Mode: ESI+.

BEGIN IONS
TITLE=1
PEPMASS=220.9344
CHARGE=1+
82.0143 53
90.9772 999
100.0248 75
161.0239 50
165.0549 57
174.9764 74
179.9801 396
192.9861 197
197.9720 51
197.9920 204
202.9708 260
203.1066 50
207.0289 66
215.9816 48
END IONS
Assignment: Reads as inorganic or metal-containing ion. This scan alone may not settle the call. (p = 0.78). RT 0.5 min.

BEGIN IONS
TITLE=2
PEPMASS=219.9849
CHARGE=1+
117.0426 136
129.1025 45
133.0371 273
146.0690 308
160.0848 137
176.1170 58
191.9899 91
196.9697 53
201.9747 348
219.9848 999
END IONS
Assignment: Neutral losses: H2O to 201.9747, CO to 191.9899. No confident formula. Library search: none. RT 0.6 min.

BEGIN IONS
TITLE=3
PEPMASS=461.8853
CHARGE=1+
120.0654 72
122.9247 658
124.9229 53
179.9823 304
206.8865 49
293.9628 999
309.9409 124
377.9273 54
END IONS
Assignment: Reads as inorganic or metal-containing ion. (p = 0.80). RT 0.6 min.

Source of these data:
Organism or sample type: Stachytarpheta cayennensis
Instrument: Q Exactive
Run details: material: plant; latitude and longitude as deposited: 21.62 N, 158.02 W; method: C18 reverse phase, positive mode, Q Exactive; extract: methanol-water (4:1)
Dataset: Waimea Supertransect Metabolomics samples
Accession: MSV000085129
